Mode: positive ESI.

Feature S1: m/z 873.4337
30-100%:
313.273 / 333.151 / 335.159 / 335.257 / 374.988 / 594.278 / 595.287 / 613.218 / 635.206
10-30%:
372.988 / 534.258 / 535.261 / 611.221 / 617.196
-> No annotation. tR 8.5 min.

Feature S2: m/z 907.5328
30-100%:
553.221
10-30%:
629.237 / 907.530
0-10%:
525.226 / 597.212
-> Best ion formula, uncertain: C55H72N4NaO6+. Estimated probability 0.63. tR 8.2 min.
Peak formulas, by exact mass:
553.221 C33H30N4NaO3+
629.237 C35H34N4NaO6+
907.530 precursor
Chance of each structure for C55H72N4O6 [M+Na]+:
Pheophytin-b, C=Cc1c(C)c2cc3nc(c4c5[nH]c(cc6nc(cc1[nH]2)C(C=O)=C6CC)c(C)c5C(=O)C4C(=O)OC)C(CCC(=O)OCC=C(C)CCCC(C)CCCC(C)CCCC(C)C)C3C 30%
other 70%

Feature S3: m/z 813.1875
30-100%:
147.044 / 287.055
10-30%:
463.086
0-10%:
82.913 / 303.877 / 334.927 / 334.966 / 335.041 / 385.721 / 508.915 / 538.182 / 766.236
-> Ion C38H37O20+, likely [M+H]+ of C38H36O20; structure open. Estimated probability 0.87. tR 5.5 min.
Peak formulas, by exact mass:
147.044 C9H7O2+
287.055 C15H11O6+
463.086 C21H19O12+

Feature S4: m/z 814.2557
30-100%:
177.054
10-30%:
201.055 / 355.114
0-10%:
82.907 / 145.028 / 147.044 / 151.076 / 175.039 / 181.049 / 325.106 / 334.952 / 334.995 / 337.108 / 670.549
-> Best ion formula, uncertain: C39H44NO18+. Estimated probability 0.51. tR 5.7 min.
Peak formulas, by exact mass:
145.028 C9H5O2+
147.044 C9H7O2+
175.039 C10H7O3+
177.054 C10H9O3+
181.049 C9H9O4+
201.055 C12H9O3+
325.106 C19H17O5+
337.108 C20H17O5+

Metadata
Organism or sample type: Salvia nemorosa
MS platform: Orbitrap Fusion
Setting: botanical garden, adult live plants
Material: stem
Data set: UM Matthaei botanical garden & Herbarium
